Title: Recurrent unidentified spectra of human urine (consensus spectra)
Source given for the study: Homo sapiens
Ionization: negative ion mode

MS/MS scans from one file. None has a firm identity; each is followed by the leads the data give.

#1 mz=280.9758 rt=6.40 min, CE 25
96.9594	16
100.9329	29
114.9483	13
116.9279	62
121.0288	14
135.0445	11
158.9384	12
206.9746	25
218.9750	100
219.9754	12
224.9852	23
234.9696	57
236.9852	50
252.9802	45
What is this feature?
Reads as inorganic or metal-containing ion.

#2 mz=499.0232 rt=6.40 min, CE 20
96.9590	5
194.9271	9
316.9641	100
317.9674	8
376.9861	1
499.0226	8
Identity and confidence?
Reads as inorganic or metal-containing ion.

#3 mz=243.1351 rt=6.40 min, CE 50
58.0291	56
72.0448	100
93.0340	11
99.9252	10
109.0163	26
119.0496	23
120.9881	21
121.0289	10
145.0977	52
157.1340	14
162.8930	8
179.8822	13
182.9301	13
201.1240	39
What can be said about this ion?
Ion C11H19N2O4-, likely [M-H]- of C11H20N2O4; structure open.
Structure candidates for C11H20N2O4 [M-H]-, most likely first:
  2-acetamido-6-(propanoylamino)hexanoic acid, CCC(=O)NCCCCC(NC(C)=O)C(=O)O (in silico): 8%
  CC(=O)NCCCCCNC(=O)CCC(=O)O (in silico): 3%
  other: 89%
Annotated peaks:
  58.0291 = C2H4NO-
  72.0448 = C3H6NO-
  93.0340 = C6H5O-
  109.0163 = C5H3NO2-•
  119.0496 = C8H7O-
  121.0289 = C7H5O2-
  145.0977 = C6H13N2O2-
  157.1340 = C8H17N2O-
  201.1240 = C9H17N2O3-

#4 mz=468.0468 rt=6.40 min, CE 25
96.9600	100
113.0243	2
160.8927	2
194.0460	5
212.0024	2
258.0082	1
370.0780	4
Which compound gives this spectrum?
Reads as inorganic or metal-containing ion.

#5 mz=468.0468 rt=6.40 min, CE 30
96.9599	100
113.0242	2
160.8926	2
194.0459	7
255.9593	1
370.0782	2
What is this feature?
Reads as inorganic or metal-containing ion.

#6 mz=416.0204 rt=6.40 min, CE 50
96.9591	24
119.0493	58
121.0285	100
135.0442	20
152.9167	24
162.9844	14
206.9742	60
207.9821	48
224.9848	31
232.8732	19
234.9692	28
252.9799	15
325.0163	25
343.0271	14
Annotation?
Tentative formulas, best first: C17H10N3O8S- 0.41. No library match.

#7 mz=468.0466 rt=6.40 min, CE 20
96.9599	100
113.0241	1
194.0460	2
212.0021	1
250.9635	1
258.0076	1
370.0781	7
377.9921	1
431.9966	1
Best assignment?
Reads as inorganic or metal-containing ion.

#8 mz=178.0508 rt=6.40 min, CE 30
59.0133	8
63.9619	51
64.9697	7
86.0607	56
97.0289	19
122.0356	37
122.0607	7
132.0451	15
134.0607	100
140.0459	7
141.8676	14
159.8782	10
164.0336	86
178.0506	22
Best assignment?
Composition C9H8NO3-; not identified further.

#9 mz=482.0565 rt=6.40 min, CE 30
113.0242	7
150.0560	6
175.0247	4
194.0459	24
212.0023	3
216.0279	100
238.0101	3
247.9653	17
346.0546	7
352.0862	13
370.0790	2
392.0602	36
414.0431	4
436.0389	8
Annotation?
Fragments with one fitting formula: 113.0242 C5H5O3-. Tentative formulas, best first: C15H22N3O9P2S- 0.24. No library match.

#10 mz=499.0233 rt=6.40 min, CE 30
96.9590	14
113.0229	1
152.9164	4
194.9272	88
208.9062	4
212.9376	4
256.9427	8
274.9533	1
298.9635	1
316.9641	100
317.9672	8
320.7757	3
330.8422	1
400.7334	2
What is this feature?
Reads as inorganic or metal-containing ion.

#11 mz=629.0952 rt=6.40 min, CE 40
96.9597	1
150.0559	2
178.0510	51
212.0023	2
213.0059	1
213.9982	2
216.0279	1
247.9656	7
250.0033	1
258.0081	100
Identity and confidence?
Tentative formulas, best first: C24H25N2O16S- 0.28. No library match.

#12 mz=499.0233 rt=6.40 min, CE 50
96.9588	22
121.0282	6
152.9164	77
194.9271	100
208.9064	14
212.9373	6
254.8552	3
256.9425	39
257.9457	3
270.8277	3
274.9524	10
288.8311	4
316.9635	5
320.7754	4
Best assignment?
Reads as inorganic or metal-containing ion. This scan alone may not settle the call.

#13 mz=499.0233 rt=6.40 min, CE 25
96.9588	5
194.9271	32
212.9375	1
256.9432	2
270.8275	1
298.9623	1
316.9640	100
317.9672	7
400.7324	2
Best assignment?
Reads as inorganic or metal-containing ion.

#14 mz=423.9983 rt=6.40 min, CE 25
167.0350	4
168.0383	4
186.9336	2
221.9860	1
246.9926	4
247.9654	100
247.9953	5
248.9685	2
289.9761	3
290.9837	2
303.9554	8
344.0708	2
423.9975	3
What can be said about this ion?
Reads as inorganic or metal-containing ion.

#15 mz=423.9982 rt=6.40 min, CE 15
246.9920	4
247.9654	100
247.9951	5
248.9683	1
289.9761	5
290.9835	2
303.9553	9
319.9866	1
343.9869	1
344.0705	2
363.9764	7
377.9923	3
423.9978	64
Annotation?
Reads as inorganic or metal-containing ion.

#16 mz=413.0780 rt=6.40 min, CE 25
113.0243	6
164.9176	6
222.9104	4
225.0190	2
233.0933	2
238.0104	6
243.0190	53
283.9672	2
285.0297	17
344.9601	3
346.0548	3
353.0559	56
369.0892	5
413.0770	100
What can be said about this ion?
Losses from the precursor: C2H4O2 to 353.0559. Tentative formulas, best first: C15H17N4O8S- 0.55. Top candidate: [M-H]- of C15H18N4O8S. Under C15H17N4O8S-: assigned ions: 369.0892 C14H17N4O6S-, 353.0559 C13H13N4O6S-, 285.0297 C9H9N4O5S-, 233.0933 C12H13N2O3-, 113.0243 C5H5O3-. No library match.

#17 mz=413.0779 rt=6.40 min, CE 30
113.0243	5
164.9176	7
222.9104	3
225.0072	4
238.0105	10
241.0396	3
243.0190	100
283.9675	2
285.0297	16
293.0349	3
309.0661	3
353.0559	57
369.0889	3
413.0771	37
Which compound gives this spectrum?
Losses from the precursor: C2H4O2 to 353.0559. Tentative formulas, best first: C15H17N4O8S- 0.54. Top candidate: [M-H]- of C15H18N4O8S. Under C15H17N4O8S-: fragment formulas: 353.0559 C13H13N4O6S-, 285.0297 C9H9N4O5S-, 113.0243 C5H5O3-. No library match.

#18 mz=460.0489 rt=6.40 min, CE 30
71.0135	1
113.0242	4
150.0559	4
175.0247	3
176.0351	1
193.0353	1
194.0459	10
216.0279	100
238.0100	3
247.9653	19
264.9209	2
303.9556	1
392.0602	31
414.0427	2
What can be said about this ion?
Tentative formulas, best first: C15H14N3O14- 0.66. Under C15H14N3O14-: main product ions: 194.0459 C9H8NO4-, 150.0559 C8H8NO2-, 113.0242 C5H5O3-. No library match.

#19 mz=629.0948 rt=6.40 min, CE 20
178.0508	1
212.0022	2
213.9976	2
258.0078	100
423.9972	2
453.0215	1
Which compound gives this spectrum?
Tentative formulas, best first: C24H25N2O16S- 0.26. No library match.

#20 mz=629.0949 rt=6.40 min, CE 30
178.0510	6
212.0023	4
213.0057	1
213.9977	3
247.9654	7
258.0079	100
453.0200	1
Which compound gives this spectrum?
Tentative formulas, best first: C24H25N2O16S- 0.30. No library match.

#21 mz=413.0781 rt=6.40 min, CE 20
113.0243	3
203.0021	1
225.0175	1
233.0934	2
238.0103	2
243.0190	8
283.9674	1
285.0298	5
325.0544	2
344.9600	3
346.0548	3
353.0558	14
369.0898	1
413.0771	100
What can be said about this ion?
Losses from the precursor: C2H4O2 to 353.0558. Fragments with one fitting formula: 113.0243 C5H5O3-. Often a marker: 113.0243 (hexuronic acid or hexose fragment); isomers are possible. Tentative formulas, best first: C15H17N4O8S- 0.29. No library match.

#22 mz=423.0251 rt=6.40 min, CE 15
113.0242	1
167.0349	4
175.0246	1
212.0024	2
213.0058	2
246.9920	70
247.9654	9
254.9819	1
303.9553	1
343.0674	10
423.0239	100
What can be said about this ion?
Losses from the precursor: SO3 to 343.0674, C6H8O6 to 246.9920. Tentative formulas, best first: C14H15O13S- 0.47. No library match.

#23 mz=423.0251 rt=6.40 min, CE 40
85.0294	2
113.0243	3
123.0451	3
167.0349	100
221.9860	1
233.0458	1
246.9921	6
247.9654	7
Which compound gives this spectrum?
Tentative composition C14H15O13S-.
Annotated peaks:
  167.0349 = C8H7O4-
  246.9921 = C8H7O7S-

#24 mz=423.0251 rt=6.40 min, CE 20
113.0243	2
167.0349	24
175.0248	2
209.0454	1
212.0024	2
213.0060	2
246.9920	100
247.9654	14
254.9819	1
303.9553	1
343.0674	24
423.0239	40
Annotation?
Losses from the precursor: SO3 to 343.0674, C6H8O6 to 246.9920. Tentative formulas, best first: C14H15O13S- 0.13. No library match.

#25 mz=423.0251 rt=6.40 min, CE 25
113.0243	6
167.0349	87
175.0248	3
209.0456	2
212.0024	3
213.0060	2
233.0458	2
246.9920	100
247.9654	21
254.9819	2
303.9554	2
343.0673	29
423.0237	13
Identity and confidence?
Losses from the precursor: SO3 to 343.0673, C6H8O6 to 246.9920. Fragments with one fitting formula: 113.0243 C5H5O3-. Tentative formulas, best first: C14H15O13S- 0.13. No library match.

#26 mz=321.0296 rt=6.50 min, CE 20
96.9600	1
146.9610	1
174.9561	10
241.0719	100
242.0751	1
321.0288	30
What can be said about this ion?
Losses from the precursor: SO3 to 241.0719. Tentative formulas, best first: C11H13O9S- 0.68. Top candidate: [M-H]- of C11H14O9S. Under C11H13O9S-: fragment formulas: 241.0719 C11H13O6-, 174.9561 CH3O8S-. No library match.

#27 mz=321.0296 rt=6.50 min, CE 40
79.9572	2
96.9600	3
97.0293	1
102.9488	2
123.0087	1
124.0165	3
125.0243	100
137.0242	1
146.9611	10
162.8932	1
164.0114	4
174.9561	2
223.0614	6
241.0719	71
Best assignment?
Tentative composition C11H13O9S-.
Annotated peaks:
  125.0243 = C6H5O3-
  223.0614 = C11H11O5-
  241.0719 = C11H13O6-

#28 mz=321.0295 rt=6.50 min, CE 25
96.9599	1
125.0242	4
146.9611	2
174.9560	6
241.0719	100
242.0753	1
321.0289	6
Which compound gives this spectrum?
Tentative composition C11H13O9S-.
Annotated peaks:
  125.0242 = C6H5O3-
  174.9560 = CH3O8S-
  241.0719 = C11H13O6-
  321.0289 = C11H13O9S- (precursor)

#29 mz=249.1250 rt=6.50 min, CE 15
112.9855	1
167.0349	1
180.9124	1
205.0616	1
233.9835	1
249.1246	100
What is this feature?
Composition C13H17N2O3-; not identified further. This scan alone may not settle the call.
